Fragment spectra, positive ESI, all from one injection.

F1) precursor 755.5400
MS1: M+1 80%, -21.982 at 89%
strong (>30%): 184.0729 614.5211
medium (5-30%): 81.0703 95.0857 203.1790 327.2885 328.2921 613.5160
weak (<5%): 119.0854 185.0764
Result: Composition C42H77NO8P+; not identified further. Likely class: Glycerophospholipids. The selected precursor is its M+1 isotope peak. (p = 0.96). RT 623 s. Collision energy 25.

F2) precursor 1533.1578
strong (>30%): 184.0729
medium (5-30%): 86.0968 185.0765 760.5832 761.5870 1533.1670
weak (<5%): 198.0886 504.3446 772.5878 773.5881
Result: A weak lead: PC 34:2, C42H80NO8P, [2M+NH4]+. Another ion of the same compound would help confirm this. (p = 0.50). RT 628 s. Collision energy 25.
Peak assignments: 86.0968: C5H12N+; 184.0729: C5H15NO4P+; 1533.1670: precursor

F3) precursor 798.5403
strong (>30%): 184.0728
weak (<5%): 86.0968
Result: Probably PC 34:1, C42H82NO8P, as [M+K]+. Another ion of the same compound would help confirm this. (p = 0.85) The spectrum may be mixed. RT 629 s. Collision energy 25.
Peak assignments: 86.0968: C5H12N+

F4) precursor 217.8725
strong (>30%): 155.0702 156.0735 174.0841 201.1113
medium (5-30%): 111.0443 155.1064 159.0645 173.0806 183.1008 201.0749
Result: Unassigned. RT 640 s. Collision energy 25.

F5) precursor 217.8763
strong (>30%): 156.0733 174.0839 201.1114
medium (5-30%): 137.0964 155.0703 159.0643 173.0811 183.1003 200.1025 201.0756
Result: Unassigned. RT 629 s. Collision energy 25.

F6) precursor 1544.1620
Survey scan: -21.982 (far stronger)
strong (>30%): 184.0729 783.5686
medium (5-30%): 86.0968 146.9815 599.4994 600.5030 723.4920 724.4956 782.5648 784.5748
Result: Ion formula probably C86H165N2O16P2+. Another ion of the same compound would help confirm this. Much of the strong signal is not assigned to this ion. RT 633 s. Collision energy 25.

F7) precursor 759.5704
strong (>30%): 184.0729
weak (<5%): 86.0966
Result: A weak lead: PC 34:2, C42H80NO8P, [M+H]+. The selected precursor is its M+1 isotope peak. (p = 0.50). RT 631 s. Collision energy 25.

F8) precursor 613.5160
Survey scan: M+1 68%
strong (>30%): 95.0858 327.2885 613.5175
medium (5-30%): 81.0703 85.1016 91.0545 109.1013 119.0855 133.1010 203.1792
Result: Ion formula probably C40H69O4+. RT 621 s. Collision energy 25.
Peak assignments: 81.0703: C6H9+; 85.1016: C6H13+; 91.0545: C7H7+; 95.0858: C7H11+; 109.1013: C8H13+; 119.0855: C9H11+; 133.1010: C10H13+; 203.1792: C15H23+; 327.2885: C20H39O3+; 613.5175: precursor

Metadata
Species: Homo sapiens
Instrument: ABI Sciex 6600 TripleTOF
Strain: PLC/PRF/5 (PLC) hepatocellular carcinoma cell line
Material: Cultured cells
Genotype: wild type
This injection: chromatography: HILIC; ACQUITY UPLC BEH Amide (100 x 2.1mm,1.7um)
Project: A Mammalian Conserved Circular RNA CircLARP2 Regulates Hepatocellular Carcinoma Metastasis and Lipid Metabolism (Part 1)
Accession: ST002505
